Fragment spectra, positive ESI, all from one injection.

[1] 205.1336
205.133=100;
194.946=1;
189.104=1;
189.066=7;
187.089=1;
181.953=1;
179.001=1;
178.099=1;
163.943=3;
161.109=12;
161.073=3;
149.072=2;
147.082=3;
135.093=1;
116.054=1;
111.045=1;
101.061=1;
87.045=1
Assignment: Composition C12H17N2O+; not identified further. This scan alone may not settle the call. It comes off at 1.6 min.

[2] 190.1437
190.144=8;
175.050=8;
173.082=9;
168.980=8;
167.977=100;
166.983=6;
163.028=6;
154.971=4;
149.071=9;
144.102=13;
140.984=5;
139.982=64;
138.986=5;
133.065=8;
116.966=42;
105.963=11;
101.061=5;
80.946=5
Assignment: Ion formula probably C9H20NO3+. This spectrum alone may not be enough to confirm it. Much of the strong signal is not assigned to this ion. It comes off at 1.6 min.

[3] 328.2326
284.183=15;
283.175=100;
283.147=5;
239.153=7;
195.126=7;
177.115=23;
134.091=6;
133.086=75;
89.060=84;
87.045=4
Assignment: Ion formula probably C14H34NO7+. Estimated probability 0.90. It comes off at 1.6 min.
Assigned peaks: m/z 283.175 C12H27O7+ | m/z 177.115 C11H15NO+• | m/z 89.060 C4H9O2+ | m/z 87.045 C4H7O2+

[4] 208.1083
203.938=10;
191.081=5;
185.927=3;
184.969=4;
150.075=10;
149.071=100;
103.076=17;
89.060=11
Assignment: C10H14N3O2+; most likely C10H13N3O2 as [M+H]+. No structure assigned. Estimated probability 0.73. It comes off at 1.6 min.
Assigned peaks: m/z 191.081 C10H11N2O2+ | m/z 149.071 C8H9N2O+ | m/z 103.076 C5H11O2+

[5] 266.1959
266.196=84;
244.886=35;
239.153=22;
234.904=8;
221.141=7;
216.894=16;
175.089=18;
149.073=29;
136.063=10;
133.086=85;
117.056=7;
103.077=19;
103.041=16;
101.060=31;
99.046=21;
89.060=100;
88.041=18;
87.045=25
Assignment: Low-mass fragments fit 89.060 C4H9O2+. No confident formula. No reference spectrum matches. It comes off at 1.6 min.

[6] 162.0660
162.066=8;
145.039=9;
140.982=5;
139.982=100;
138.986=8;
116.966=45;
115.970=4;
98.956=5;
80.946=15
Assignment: C8H8N3O+; most likely C8H7N3O as [M+H]+. No structure assigned. Much of the strong signal is not assigned to this ion. It comes off at 1.6 min.

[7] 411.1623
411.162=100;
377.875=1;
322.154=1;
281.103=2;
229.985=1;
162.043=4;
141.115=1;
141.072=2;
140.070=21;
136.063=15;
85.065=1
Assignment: C16H23N6O7+; most likely C16H22N6O7 as [M+H]+. No structure assigned. This scan alone may not settle the call. Estimated probability 0.75. It comes off at 1.6 min.
Assigned peaks: m/z 411.162 C16H23N6O7+ (precursor) | m/z 162.043 C8H6N2O2+• | m/z 136.063 C7H8N2O+•

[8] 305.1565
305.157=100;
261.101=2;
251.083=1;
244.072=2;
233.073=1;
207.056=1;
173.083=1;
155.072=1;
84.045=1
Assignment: Ion formula probably C12H26NaO7+. This scan alone may not settle the call. It comes off at 1.6 min.

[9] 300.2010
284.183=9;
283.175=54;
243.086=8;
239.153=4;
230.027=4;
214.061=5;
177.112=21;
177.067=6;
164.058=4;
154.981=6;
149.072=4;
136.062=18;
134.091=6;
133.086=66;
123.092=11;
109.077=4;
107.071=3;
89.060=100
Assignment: [M+NH4]+ of C12H26O7, probably Hexaethylene glycol, OCCOCCOCCOCCOCCOCCO. This scan alone may not settle the call. Estimated probability 0.74. It comes off at 1.6 min.
Structure candidates for C12H26O7 [M+NH4]+, most likely first: Hexaethylene glycol, OCCOCCOCCOCCOCCOCCO 74% | none of these 26%
Assigned peaks: m/z 283.175 C12H27O7+ | m/z 89.060 C4H9O2+ (piece *CCOCCO)

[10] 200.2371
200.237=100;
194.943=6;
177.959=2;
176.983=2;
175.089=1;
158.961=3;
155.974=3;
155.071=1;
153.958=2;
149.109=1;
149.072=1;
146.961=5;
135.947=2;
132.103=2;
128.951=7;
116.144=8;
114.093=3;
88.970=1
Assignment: Composition C13H30N+; not identified further. This scan alone may not settle the call. It comes off at 1.6 min.

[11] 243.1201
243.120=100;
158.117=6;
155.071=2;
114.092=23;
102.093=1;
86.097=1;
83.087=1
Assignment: Composition C10H20NaO5+; not identified further. This ion alone may not settle the call. It comes off at 1.7 min.

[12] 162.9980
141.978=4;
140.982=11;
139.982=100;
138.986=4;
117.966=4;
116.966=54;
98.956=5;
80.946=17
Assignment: Reads as inorganic or metal-containing ion. Estimated probability 0.80. It comes off at 1.7 min.

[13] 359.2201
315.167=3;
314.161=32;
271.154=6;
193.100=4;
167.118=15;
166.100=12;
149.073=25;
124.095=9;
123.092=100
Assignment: Ion formula probably C18H27N6O2+. Estimated probability 0.65. It comes off at 1.7 min.
Assigned peaks: m/z 314.161 C16H20N5O2+ | m/z 271.154 C15H19N4O+ | m/z 167.118 C9H15N2O+ | m/z 166.100 C10H14O2+• | m/z 123.092 C7H11N2+

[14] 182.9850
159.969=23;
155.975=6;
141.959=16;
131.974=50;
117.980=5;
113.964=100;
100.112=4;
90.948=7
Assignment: Reads as inorganic or metal-containing ion. Estimated probability 0.80. It comes off at 1.7 min.

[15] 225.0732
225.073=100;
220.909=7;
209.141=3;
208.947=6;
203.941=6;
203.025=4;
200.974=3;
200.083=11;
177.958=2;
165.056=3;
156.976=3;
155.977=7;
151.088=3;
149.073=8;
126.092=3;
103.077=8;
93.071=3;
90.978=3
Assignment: Composition C9H14NaO5+; not identified further. This ion alone may not settle the call. It comes off at 1.7 min.

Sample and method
Species: Homo sapiens
MS platform: Q Exactive
Study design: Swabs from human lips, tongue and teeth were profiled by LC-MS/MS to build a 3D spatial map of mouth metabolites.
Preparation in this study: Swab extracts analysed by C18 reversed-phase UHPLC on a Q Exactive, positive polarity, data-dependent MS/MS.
Method: C18 RP-UHPLC, Q Exactive, positive mode
Material: mouth swab
Project: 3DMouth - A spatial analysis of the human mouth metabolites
